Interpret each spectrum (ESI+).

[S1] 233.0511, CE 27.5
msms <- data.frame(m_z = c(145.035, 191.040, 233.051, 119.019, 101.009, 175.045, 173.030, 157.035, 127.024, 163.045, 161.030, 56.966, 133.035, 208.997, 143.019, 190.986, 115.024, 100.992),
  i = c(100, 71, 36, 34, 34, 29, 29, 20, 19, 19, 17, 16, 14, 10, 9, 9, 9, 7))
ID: Neutral losses: C2H2O to 191.040, C2H4O2 to 173.030, C5H8O4 to 101.009.

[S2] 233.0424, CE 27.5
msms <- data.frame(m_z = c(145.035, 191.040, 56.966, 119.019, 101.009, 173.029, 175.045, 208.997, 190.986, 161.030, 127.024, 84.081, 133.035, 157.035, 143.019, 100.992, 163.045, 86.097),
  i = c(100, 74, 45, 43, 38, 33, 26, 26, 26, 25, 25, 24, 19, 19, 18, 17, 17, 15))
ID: By mass alone: 84.081 C5H10N+. Often a marker: 84.081 (lysine or pipecolate immonium); isomers are possible.

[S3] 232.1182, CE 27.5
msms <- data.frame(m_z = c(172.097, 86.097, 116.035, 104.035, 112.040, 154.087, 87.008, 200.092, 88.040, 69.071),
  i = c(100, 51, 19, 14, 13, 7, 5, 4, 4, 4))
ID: [M+H]+ of C10H17NO5; a weak lead is COC(=O)C(CC(C)C)NC(=O)CC(=O)O or something close to it. Class: Carboxylic acids and derivatives.
Fragment ions: 172.097 C8H14NO3+ (C2H4O2 lost); 154.087 C8H12NO2+ (C2H6O3 lost); 116.035 C4H6NO3+ (C6H12O2 lost); 112.040 C5H6NO2+ (C5H12O3 lost); 104.035 C3H6NO3+ (C7H12O2 lost); 87.008 C3H3O3+ (C7H15NO2 lost); 86.097 C5H12N+ (C5H6O5 lost)
Possible structures for C10H17NO5 [M+H]+ (probability): COC(=O)C(CC(C)C)NC(=O)CC(=O)O 0.62; CCC(C)C(NC(=O)CC(=O)O)C(=O)OC 0.03; not listed 0.35

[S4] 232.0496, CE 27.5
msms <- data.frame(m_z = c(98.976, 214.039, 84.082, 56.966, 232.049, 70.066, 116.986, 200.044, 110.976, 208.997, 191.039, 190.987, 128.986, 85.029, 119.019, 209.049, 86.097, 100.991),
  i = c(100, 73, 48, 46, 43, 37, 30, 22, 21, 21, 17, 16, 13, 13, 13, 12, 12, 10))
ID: Reads as calcium adduct ion (CaC7H14NO5+).

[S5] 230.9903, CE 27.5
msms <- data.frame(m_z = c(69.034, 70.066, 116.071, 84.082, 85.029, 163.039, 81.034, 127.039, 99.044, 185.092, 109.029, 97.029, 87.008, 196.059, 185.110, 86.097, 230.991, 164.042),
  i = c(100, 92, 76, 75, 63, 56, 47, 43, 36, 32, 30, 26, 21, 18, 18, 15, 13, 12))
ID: By mass alone: 87.008 C3H3O3+.

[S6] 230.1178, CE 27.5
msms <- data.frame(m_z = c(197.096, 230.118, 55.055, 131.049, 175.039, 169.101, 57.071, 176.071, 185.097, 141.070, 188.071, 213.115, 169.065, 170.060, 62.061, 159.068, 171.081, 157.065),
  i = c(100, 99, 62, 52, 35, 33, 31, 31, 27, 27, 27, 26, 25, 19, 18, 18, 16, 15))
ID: Likely formula C14H15NO2 ([M+H]+, ion C14H16NO2+).
Fragment ions: 230.118 C14H16NO2+ (precursor); 213.115 C14H15NO+•; 188.071 C11H10NO2+ (C3H6 lost); 185.097 C13H13O+ (CH3NO lost); 176.071 C10H10NO2+ (C4H6 lost); 171.081 C12H11O+ (C2H5NO lost); 170.060 C11H8NO+ (C3H8O lost); 169.101 C13H13+ (CH3NO2 lost); 169.065 C12H9O+ (C2H7NO lost); 159.068 C10H9NO+•; 157.065 C11H9O+ (C3H7NO lost); 141.070 C11H9+ (C3H7NO2 lost); 131.049 C9H7O+ (C5H9NO lost); 62.061 C2H8NO+ (C12H8O lost); 57.071 C4H9+ (C10H7NO2 lost); 55.055 C4H7+ (C10H9NO2 lost)

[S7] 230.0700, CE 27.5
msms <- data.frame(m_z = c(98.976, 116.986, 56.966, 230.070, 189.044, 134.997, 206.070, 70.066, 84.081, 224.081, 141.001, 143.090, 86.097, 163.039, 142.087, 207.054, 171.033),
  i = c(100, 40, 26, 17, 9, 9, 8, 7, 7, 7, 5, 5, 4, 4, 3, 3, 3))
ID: Reads as calcium adduct ion (CaC8H16NO4+).

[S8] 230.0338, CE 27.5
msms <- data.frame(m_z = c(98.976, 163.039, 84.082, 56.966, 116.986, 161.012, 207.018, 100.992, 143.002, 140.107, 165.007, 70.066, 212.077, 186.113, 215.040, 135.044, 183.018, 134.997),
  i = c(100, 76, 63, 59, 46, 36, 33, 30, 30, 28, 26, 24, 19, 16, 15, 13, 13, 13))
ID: Reads as calcium adduct ion (CaC7H12NO5+).

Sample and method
Source given for the study: Zanthoxylum armatum
Mass spectrometer: Q Exactive
Project: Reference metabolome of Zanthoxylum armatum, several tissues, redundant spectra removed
